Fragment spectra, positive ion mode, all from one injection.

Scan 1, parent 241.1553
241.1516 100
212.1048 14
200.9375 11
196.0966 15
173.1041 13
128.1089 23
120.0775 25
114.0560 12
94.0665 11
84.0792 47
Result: Precursor loses C2H7N to 196.0966. Small ions: 114.0560 C5H8NO2+, 94.0665 C6H8N+. tR 0.8 min.

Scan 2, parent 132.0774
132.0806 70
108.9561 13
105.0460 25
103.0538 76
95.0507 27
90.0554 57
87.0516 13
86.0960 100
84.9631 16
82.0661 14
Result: Small ions: 90.0554 C3H8NO2+, 82.0661 C5H8N+. tR 0.8 min.

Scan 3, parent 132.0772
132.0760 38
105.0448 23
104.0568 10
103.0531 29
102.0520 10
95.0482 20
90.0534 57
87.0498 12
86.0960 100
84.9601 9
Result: Ion formula C4H10N3O2+; adduct and structure open. This scan alone may not settle the call. Much of the strong signal is not assigned to this ion. tR 0.9 min.

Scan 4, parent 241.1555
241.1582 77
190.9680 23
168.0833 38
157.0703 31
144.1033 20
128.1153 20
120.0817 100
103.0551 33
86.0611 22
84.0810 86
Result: Small ions: 144.1033 C7H14NO2+, 120.0817 C8H10N+, 103.0551 C8H7+, 86.0611 C4H8NO+, 84.0810 C5H10N+. tR 0.9 min.

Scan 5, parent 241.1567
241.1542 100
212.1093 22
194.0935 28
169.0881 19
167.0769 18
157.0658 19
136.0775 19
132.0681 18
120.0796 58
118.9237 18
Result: Ion formula probably C12H21N2O3+. This scan alone may not settle the call. tR 0.9 min.

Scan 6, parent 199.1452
183.0207 20
156.0122 14
153.1001 27
121.0309 13
107.0493 12 C7H7O+ loss of C3H12N2O
101.0729 13
100.1161 25
100.0759 100 C5H10NO+ loss of C5H9NO
93.0460 14 C5H5N2+
86.0964 13 C5H12N+
Result: Ion formula probably C10H19N2O2+. tR 0.9 min.

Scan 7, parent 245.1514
190.9567 8
154.9360 9
120.0810 100 C8H10N+
104.9504 6
103.0554 21 C8H7+
100.9904 9
99.0439 7 C5H7O2+
86.0603 11 C4H8NO+
85.0794 6
84.0791 11
Result: Ion formula probably C11H21N2O4+. The call may need more than this one scan. tR 1.0 min.
Candidates for C11H20N2O4 [M+H]+, with the chance of each: 2-(carbamoylcarbamoyl)-2-ethyl-3-methylhexanoic acid, CCCC(C)C(CC)(C(=O)O)C(=O)NC(N)=O 0.25; something else 0.75

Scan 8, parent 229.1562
229.1552 100 C11H21N2O3+ precursor
142.0868 89 C7H12NO2+ loss of C4H9NO
133.0712 12
116.0710 11 C5H10NO2+
114.0540 13
112.9504 8
110.0733 13
98.0592 10
85.0281 90 C4H5O2+
81.9673 12
Result: C11H21N2O3+; most likely C11H20N2O3 as [M+H]+. No structure assigned. tR 1.0 min.
Candidates for C11H20N2O3 [M+H]+, with the chance of each: N-(3-morpholin-4-ylpropyl)-3-oxobutanamide, CC(=O)CC(=O)NCCCN1CCOCC1 0.13; something else 0.87

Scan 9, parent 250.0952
250.0929 18 C10H12N5O3+ precursor
199.9290 7
187.0001 6
137.0419 9
136.0620 100 C5H6N5+
119.0335 9
111.0802 6 C7H11O+
103.0218 6
97.0118 7
94.0398 10 C4H4N3+
Result: C10H12N5O3+; most likely C10H11N5O3 as [M+H]+. No structure assigned. This scan alone may not settle the call. tR 1.0 min.

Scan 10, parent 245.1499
225.0250 8
136.0675 10
132.0659 15 C5H10NO3+
124.9498 10
123.0578 8
120.0815 100 C8H10N+
95.0855 8 C7H11+
86.0973 10 C5H12N+
84.9602 7
84.0806 13 C5H10N+
Result: Ion formula probably C11H21N2O4+. tR 1.1 min.

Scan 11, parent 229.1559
229.1556 100 C11H21N2O3+ precursor
173.0145 10
142.0864 74 C7H12NO2+ loss of C4H9NO
141.9886 10
126.0267 11
114.0576 14
110.0724 16
92.1259 10
86.0340 10
85.0285 67 C4H5O2+
Result: Ion formula probably C11H21N2O3+. tR 1.1 min.

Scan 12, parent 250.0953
232.0963 14
199.0367 11
194.0991 8
176.0555 11
136.0633 100
119.0875 7
119.0566 9
119.0362 11 C5H3N4+
112.0866 8
83.0484 7
Result: C10H12N5O3+; most likely C10H11N5O3 as [M+H]+. No structure assigned. This scan alone may not settle the call. tR 1.1 min.

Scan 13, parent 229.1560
229.1549 61 C11H21N2O3+ precursor
146.9617 13
142.0858 61 C7H12NO2+ loss of C4H9NO
141.9732 21
124.0725 12
105.0693 12 C8H9+
91.0553 12 C7H7+
90.9504 14
86.0322 11
85.0293 100 C4H5O2+
Result: Ion formula probably C11H21N2O3+. tR 1.1 min.

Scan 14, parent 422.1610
233.0645 41 C13H13O2S+
179.0488 71
177.0377 28 C10H9OS+
131.0512 23
121.0904 28
116.0189 36
97.0649 77 C6H9O+
84.0429 42
79.0553 27 C6H7+
76.0211 100 C2H6NS+
Result: C16H28N3O8S+; most likely C16H27N3O8S as [M+H]+. No structure assigned. This scan alone may not settle the call. tR 1.1 min.

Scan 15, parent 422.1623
253.1929 19 C14H25N2O2+
209.9922 21
199.9360 19
185.0406 20 C3H9N2O7+
179.0471 30
139.0919 29
136.0637 20 C7H8N2O+•
123.0577 19
97.0637 100
84.0448 31 C4H6NO+
Result: Ion formula probably C16H28N3O8S+. This scan alone may not settle the call. tR 1.1 min.

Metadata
Source: Mus musculus
Acquired on: maXis
Preparation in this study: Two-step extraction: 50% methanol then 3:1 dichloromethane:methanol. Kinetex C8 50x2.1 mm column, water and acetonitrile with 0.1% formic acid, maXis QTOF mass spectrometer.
Material: heart tissue
Health: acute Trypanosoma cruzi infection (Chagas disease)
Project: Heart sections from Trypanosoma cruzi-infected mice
